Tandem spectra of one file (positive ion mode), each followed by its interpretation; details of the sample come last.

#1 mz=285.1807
strong (>30%): 133.0753 [C8H9N2+] 151.0863 [C8H11N2O+] 175.0866 193.0967 211.1070 [C10H15N2O3+ loss of C4H10O] 249.1596 [C14H21N2O2+ loss of 2 H2O] 267.1694 [C14H23N2O3+ loss of H2O] 285.1807 [C14H25N2O4+ precursor]
medium (5-30%): 107.0605 [C6H7N2+] 123.0913 [C7H11N2+] 135.0538 [C7H7N2O+] 147.0896 149.0704 [C8H9N2O+] 159.0897 163.0856 165.1030 [C9H13N2O+] 177.1012 194.1007 201.1026 [C12H13N2O+ loss of C2H12O3] 209.1280 [C11H17N2O2+ loss of C3H8O2] 213.1231 [C10H17N2O3+ loss of C4H8O] 229.1174 [C10H17N2O4+ loss of C4H8] 268.1739 283.1649 283.1992
weak (<5%): 95.0605 [C5H7N2+] 135.0931 149.1084 152.0902 153.0648 176.0862 193.1701 210.1332 212.1124 250.1633 265.1539
Result: Ion formula probably C14H25N2O4+. Retention time: 70 s.

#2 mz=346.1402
strong (>30%): 111.0437 [C6H7O2+] 146.0711 [C8H8N3+] 176.0811 [C9H10N3O+]
medium (5-30%): 83.0492 [C5H7O+] 112.0477 121.0646 [C8H9O+] 145.0746 [C9H9N2+] 147.0754 148.0811 172.0861 [C10H10N3+] 174.0656 [C9H8N3O+] 190.0953 [C10H12N3O+] 200.0778 209.0905 [C10H13N2O3+] 216.0771 [C11H10N3O2+] 218.0910 [C11H12N3O2+] 239.1060 [C16H15O2+] 240.1138 242.1155 256.1042 268.1075 [C15H14N3O2+ loss of C2H6O3] 286.1180 [C15H16N3O3+ loss of C2H4O2] 310.1169 [C17H16N3O3+ loss of 2 H2O] 328.1278 [C17H18N3O4+ loss of H2O] 344.1645
weak (<5%): 95.0483 [C6H7O+] 134.0697 [C7H8N3+] 149.1055 188.0834 201.1037 206.0910 [C10H12N3O2+] 215.1275 225.0936 245.1299 [C14H17N2O2+] 287.1354 [C16H19N2O3+ loss of CHNO2] 328.1672
Result: Likely formula C17H19N3O5 ([M+H]+, ion C17H20N3O5+). Retention time: 71 s.

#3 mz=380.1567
strong (>30%): 111.0432 [C6H7O2+] 321.1090 [C15H17N2O6+ loss of CH5N3] 380.1575 [C16H22N5O6+ precursor]
medium (5-30%): 120.0807 [C8H10N+] 127.0391 [C6H7O3+] 132.0811 [C9H10N+] 134.0926 [C4H12N3O2+] 138.0531 148.0744 [C9H10NO+] 149.0706 [C8H9N2O+] 159.0912 [C10H11N2+] 160.0748 [C10H10NO+] 162.0899 [C10H12NO+] 163.0500 [C8H7N2O2+] 163.1203 177.1004 188.0694 [C11H10NO2+] 203.1150 205.0954 [C11H13N2O2+] 214.0719 221.0916 [C11H13N2O3+] 231.1135 [C13H15N2O2+] 247.1068 [C13H15N2O3+] 248.1059 253.1535 [C13H21N2O3+] 261.0491 [C12H9N2O5+] 270.1802 275.1038 [C14H15N2O4+] 279.0618 [C12H11N2O6+] 293.1143 [C14H17N2O5+ loss of C2H5N3O] 303.0972 [C15H15N2O5+ loss of CH7N3O] 320.1265 322.1093 363.1497 378.1143 378.2011
Result: Likely formula C16H21N5O6 ([M+H]+, ion C16H22N5O6+). Retention time: 73 s.

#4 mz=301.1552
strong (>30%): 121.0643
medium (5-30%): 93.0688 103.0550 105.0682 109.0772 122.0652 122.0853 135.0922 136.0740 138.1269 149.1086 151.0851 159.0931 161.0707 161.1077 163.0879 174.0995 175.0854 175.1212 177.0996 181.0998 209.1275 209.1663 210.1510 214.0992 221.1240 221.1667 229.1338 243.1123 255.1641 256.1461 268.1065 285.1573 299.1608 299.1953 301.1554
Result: By mass alone: 109.0772 C6H9N2+. Retention time: 74 s.

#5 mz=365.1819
strong (>30%): 111.0437 [C6H7O2+] 136.0754 [C8H10NO+] 305.1605 [C15H21N4O3+ loss of C2H4O2] 365.1807 [C17H25N4O5+ precursor]
medium (5-30%): 83.0486 [C5H7O+] 112.0482 118.0637 [C8H8N+] 137.0792 163.1222 [C10H15N2+] 196.0966 [C10H14NO3+] 228.1014 [C14H14NO2+] 246.1124 [C14H16NO3+] 249.1214 [C13H17N2O3+] 270.1218 [C15H16N3O2+ loss of C2H9NO3] 287.1516 [C15H19N4O2+ loss of C2H6O3] 288.1245 [C16H18NO4+ loss of CH7N3O] 306.1347 [C16H20NO5+ loss of CH5N3] 363.1583 363.1947
weak (<5%): 108.0810 [C7H10N+] 148.0734 160.0731 178.0864 [C10H12NO2+] 186.0911 [C12H12NO+] 200.1080 235.1398 [C8H19N4O4+] 245.1266 247.1134 250.1287 253.1162 253.1549 [C13H21N2O3+] 275.1416 329.1601 330.1451 [C17H20N3O4+ loss of H2O + NH3] 335.1718 347.1713 [C17H23N4O4+ loss of H2O]
Result: Ion formula probably C17H25N4O5+. Retention time: 78 s.

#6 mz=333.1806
strong (>30%): 105.0692 [C8H9+]
medium (5-30%): 103.0543 [C8H7+] 106.0715 121.0663 147.0932 149.1063 152.0701 [C8H10NO2+] 163.1212 [C10H15N2+] 175.0878 193.0972 [C10H13N2O2+] 201.1030 [C12H13N2O+] 203.0825 [C11H11N2O2+] 211.1058 [C10H15N2O3+] 217.0975 [C12H13N2O2+] 225.0863 [C10H13N2O4+] 231.1106 [C13H15N2O2+] 245.0975 249.1210 [C13H17N2O3+ loss of C5H8O] 271.1138 331.1678 333.1799 [C18H25N2O4+ precursor]
weak (<5%): 146.0832 148.0783 151.0887 162.0872 165.1035 179.0834 [C14H11+] 191.0796 [C10H11N2O2+] 202.0955 203.1179 [C12H15N2O+] 235.1077 [C12H15N2O3+ loss of C6H10O] 243.1144 [C14H15N2O2+ loss of C4H10O2] 246.1075 257.1268 [C15H17N2O2+ loss of C3H8O2] 277.1159 [C14H17N2O4+ loss of C4H8] 317.1480 [C17H21N2O4+ loss of CH4]
Result: Ion formula probably C18H25N2O4+. A better scan would help confirm this. Retention time: 78 s.

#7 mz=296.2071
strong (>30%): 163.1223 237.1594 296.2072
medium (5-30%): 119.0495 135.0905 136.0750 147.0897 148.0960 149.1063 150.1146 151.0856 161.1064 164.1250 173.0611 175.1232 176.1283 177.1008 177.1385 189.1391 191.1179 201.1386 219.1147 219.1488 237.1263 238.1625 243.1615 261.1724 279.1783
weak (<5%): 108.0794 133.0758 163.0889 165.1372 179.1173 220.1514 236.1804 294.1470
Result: By mass alone: 148.0960 C6H14NO3+. Retention time: 80 s.

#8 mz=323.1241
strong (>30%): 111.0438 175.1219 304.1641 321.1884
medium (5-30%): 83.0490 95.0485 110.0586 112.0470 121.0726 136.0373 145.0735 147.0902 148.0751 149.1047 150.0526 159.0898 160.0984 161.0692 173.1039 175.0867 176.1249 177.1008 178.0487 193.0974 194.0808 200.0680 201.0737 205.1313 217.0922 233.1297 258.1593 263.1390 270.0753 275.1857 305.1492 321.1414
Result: Mass differences fit C5H7NO3 to 194.0808, C6H10O5 to 161.0692. Retention time: 83 s.

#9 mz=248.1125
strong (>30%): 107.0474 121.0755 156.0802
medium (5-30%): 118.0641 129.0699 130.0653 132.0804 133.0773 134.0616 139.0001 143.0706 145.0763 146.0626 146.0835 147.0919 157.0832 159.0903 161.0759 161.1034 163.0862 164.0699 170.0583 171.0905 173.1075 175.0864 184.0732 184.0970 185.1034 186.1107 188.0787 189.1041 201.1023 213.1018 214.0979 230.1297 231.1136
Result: Mass differences fit CH2O2 + H2O to 184.0970. By mass alone: 130.0653 C9H8N+, 129.0699 C10H9+. Retention time: 85 s.

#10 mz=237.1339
strong (>30%): 112.0387 [C5H6NO2+] 140.0335 149.0698 [C8H9N2O+ loss of C3H8N2O] 150.0546 [C8H8NO2+ loss of C3H9N3] 177.1023 [C10H13N2O+ loss of CH4N2O] 178.0862 [C10H12NO2+ loss of CH5N3]
medium (5-30%): 94.0275 [C5H4NO+] 108.0439 [C6H6NO+] 118.0669 122.0228 [C6H4NO2+] 122.0605 [C7H8NO+] 134.0619 135.0902 136.0978 145.0756 [C9H9N2+ loss of C2H8N2O2] 147.0912 148.0744 [C9H10NO+ loss of C2H7N3O] 149.1066 150.1044 151.1193 160.0719 160.0989 161.1068 [C10H13N2+ loss of CH4N2O2] 162.0896 164.0952 173.1075 175.0865 [C10H11N2O+ loss of CH6N2O] 175.1222 176.1032 182.0085 190.0847 194.0793 202.0962 [C11H12N3O+ loss of H2O + NH3] 235.1075 235.1413
weak (<5%): 159.0910 [C10H11N2+ loss of CH6N2O2]
Result: Ion formula probably C11H17N4O2+. The call may need more than this one scan. Retention time: 89 s.

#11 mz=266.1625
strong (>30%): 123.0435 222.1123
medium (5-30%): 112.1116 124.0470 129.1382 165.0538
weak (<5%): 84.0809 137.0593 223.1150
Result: By mass alone: 129.1382 C7H17N2+, 112.1116 C7H14N+. Retention time: 93 s.

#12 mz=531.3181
strong (>30%): 222.1120 [C12H16NO3+ from *CCCNC(=O)CCc1ccc(O)c(O)c1] 293.1858 [C16H25N2O3+ from *CCCCNCCCNC(=O)CCc1ccc(O)c(O)c1]
medium (5-30%): 223.1151 294.1884 531.3181 [C28H43N4O6+ precursor]
weak (<5%): 123.0442 165.0537 [C9H9O3+ from *C(=O)CCc1ccc(O)c(O)c1]
Result: [M+H]+ of C28H42N4O6, probably Kukoamine A, O=C(CCc1ccc(O)c(O)c1)NCCCNCCCCNCCCNC(=O)CCc1ccc(O)c(O)c1. Likely class: Phenols. Retention time: 93 s.
Possible structures for C28H42N4O6 [M+H]+ (probability): Kukoamine A, O=C(CCc1ccc(O)c(O)c1)NCCCNCCCCNCCCNC(=O)CCc1ccc(O)c(O)c1 (80%) | Kukoamine B, NCCCN(CCCCNCCCNC(=O)CCc1ccc(O)c(O)c1)C(=O)CCc1ccc(O)c(O)c1 (14%) | not listed (6%)

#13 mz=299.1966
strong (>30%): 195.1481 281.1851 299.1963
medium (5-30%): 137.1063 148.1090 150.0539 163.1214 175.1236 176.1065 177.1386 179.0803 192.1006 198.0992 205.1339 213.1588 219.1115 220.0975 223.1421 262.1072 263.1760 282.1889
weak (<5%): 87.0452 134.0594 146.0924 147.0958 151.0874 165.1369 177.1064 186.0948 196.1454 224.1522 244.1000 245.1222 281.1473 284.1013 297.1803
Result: Mass differences fit H2O to 281.1851, 2 H2O to 263.1760. Candidate ion formulas, none certain: C15H27N2O4+ (score 0.84, explains 68%). Top candidate: [M+H]+ of C15H26N2O4. If C15H27N2O4+: main product ions: 281.1851 C15H25N2O3+, 263.1760 C15H23N2O2+, 223.1421 C12H19N2O2+, 219.1115 C12H15N2O2+, 213.1588 C11H21N2O2+, 205.1339 C12H17N2O+, 195.1481 C11H19N2O+, 177.1386 C11H17N2+, 165.1369 C10H17N2+, 163.1214 C10H15N2+, 151.0874 C8H11N2O+, 150.0539 C8H8NO2+, 137.1063 C8H13N2+, 134.0594 C8H8NO+, 87.0452 C4H7O2+. Retention time: 96 s.

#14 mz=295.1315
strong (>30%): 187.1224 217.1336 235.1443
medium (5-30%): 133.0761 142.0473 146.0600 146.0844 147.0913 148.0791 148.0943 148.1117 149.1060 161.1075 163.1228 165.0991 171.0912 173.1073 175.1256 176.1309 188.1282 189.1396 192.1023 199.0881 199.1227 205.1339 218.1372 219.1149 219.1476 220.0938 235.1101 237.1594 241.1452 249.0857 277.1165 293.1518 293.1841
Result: By mass alone: 148.1117 C10H14N+. Candidate ion formulas, none certain: C12H24O6P+ (score 0.14, explains 71%). Retention time: 97 s.

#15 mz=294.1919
strong (>30%): 187.1225 [C12H15N2+] 217.1333 [C13H17N2O+ loss of CH7N3O] 235.1437 [C13H19N2O2+ loss of CH5N3]
medium (5-30%): 133.0755 [C8H9N2+] 136.0761 [C8H10NO+] 145.0757 [C9H9N2+] 146.0885 147.0909 148.0766 [C9H10NO+] 159.0903 [C10H11N2+] 161.1084 [C10H13N2+] 163.1221 [C10H15N2+] 165.1380 [C10H17N2+] 173.1073 [C11H13N2+] 175.0873 [C10H11N2O+] 175.1241 [C11H15N2+] 176.1304 177.0977 188.1274 189.1003 189.1378 [C12H17N2+] 192.1011 [C11H14NO2+] 199.1246 200.1264 204.1216 205.1334 [C12H17N2O+ loss of C2H7N3O] 219.1120 [C12H15N2O2+ loss of C2H9N3] 235.1084 241.1464 [C14H17N4+ loss of 2 H2O + NH3] 259.1538 [C14H19N4O+ loss of H2O + NH3] 292.1660 294.1904 [C14H24N5O2+ precursor]
weak (<5%): 114.0541 [C5H8NO2+] 177.1372 [C11H17N2+] 186.1129 237.1584 [C13H21N2O2+ loss of CH3N3]
Result: Likely formula C14H23N5O2 ([M+H]+, ion C14H24N5O2+). A better scan would help confirm this. Retention time: 98 s.

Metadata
Species: Solanum tuberosum
MS platform: maXis
Preparation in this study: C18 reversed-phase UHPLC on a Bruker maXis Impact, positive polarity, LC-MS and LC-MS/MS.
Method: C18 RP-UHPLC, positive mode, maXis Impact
Dataset: Food potato 2018
